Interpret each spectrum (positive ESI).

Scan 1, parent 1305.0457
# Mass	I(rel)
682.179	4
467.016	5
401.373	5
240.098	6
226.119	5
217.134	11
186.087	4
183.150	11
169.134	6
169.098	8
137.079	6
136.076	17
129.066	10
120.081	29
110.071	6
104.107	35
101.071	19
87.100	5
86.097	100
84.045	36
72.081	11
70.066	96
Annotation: By mass alone: 169.134 C9H17N2O+, 169.098 C8H13N2O2+, 136.076 C8H10NO+, 129.066 C5H9N2O2+, 120.081 C8H10N+, 110.071 C5H8N3+, 104.107 C5H14NO+, 101.071 C4H9N2O+, 86.097 C5H12N+, 84.045 C4H6NO+, 72.081 C4H10N+, 70.066 C4H8N+. No formula scored well. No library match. Eluted at 4.9 min.

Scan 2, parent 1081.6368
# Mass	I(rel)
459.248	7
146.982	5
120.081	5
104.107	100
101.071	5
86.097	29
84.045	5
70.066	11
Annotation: By mass alone: 104.107 C5H14NO+, 86.097 C5H12N+, 70.066 C4H8N+. No formula scored well. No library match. Eluted at 5.1 min.

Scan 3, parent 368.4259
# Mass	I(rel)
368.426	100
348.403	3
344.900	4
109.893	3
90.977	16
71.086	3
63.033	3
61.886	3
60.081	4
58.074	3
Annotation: By mass alone: 71.086 C5H11+, 60.081 C3H10N+. No formula scored well. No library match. Eluted at 5.5 min.

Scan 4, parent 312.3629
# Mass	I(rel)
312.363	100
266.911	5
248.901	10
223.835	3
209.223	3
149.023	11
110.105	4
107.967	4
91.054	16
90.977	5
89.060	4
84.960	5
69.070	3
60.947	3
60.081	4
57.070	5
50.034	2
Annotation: By mass alone: 91.054 C7H7+, 89.060 C4H9O2+, 69.070 C5H9+, 60.081 C3H10N+, 57.070 C4H9+. No formula scored well. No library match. Eluted at 5.9 min.

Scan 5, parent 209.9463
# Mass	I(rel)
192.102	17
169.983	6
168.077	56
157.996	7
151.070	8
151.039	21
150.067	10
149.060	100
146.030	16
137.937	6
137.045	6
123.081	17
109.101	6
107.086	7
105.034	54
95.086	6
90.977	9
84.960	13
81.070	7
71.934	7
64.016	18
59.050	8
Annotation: No formula scored well. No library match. Eluted at 5.9 min.

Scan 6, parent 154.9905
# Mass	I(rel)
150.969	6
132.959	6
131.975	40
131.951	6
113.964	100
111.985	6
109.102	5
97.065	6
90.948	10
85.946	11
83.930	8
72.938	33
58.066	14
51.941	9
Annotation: Reads as inorganic or metal-containing ion. Eluted at 6.0 min.

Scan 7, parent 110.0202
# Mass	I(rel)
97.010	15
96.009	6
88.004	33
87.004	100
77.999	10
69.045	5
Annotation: Probably not a sample metabolite as such: magnesium adduct ion, MgC2H4N3O+. This scan alone may not settle the call. Eluted at 6.2 min.

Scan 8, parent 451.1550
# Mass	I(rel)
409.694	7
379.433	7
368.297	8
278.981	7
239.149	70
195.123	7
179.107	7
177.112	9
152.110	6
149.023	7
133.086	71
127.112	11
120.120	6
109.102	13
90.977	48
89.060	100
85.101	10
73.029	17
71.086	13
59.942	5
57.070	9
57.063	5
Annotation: By mass alone: 133.086 C6H13O3+, 127.112 C8H15O+, 109.102 C8H13+, 89.060 C4H9O2+, 85.101 C6H13+, 73.029 C3H5O2+, 71.086 C5H11+, 57.070 C4H9+. No formula scored well. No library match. Eluted at 6.4 min.

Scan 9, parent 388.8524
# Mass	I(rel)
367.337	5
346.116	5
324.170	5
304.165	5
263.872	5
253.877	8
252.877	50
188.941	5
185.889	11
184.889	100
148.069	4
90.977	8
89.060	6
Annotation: Reads as inorganic or metal-containing ion. Eluted at 7.0 min.

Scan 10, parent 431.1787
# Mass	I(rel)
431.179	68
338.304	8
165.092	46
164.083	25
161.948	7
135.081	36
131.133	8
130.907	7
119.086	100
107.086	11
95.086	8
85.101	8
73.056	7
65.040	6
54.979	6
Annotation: By mass alone: 165.092 C10H13O2+, 135.081 C9H11O+, 119.086 C9H11+, 107.086 C8H11+, 95.086 C7H11+, 85.101 C6H13+. Ranked ion formulas (unconfirmed): C20H28N2NaO7+ (score 0.09, explains 71%). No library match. Eluted at 7.4 min.

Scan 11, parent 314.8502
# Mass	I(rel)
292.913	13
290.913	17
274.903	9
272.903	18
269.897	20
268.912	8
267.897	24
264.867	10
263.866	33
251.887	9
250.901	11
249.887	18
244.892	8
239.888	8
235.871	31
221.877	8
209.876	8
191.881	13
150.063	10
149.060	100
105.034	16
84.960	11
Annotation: Reads as inorganic or metal-containing ion. Eluted at 8.3 min.

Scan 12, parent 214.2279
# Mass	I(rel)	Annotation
214.228	8	precursor
192.977	9
185.178	5
174.956	5
171.823	5
167.973	6
149.961	14
149.941	10
143.154	7	C8H19N2+ loss of C4H9N
127.131	8
126.128	100	C8H16N+ loss of C4H12N2
114.103	10	C5H12N3+
100.112	37	C6H14N+
97.076	7	C5H9N2+
95.086	5	C7H11+
90.948	9
86.097	20	C5H12N+
72.081	48	C4H10N+
58.066	6	C3H8N+
Annotation: Ion C12H28N3+, likely [M+H]+ of C12H27N3; structure open. Eluted at 8.6 min.
Structure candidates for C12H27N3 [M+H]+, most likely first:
  N'-(4-pyrrolidin-1-ylbutyl)butane-1,4-diamine, NCCCCNCCCCN1CCCC1, p=0.13
  N'-[3-(cyclopentylamino)propyl]butane-1,4-diamine, NCCCCNCCCNC1CCCC1, p=0.10
  1,3,5-tri(propan-2-yl)-1,3,5-triazinane, CC(C)N1CN(C(C)C)CN(C(C)C)C1, p=0.06
  not listed, p=0.71

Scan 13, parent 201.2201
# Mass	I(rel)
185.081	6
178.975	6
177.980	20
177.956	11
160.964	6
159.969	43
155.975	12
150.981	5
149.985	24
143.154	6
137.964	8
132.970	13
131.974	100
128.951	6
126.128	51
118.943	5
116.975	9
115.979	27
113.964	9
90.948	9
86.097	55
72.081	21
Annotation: By mass alone: 143.154 C8H19N2+. No formula scored well. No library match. Eluted at 9.5 min.

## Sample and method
Sample origin: Mus musculus
Instrument: Q Exactive
Study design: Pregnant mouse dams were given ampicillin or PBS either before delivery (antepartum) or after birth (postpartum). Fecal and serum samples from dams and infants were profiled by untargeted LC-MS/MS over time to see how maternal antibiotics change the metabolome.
Method: C18 positive mode DDA Q Exactive
Material: serum
Data set: Maternal Infant Mouse Antibiotics
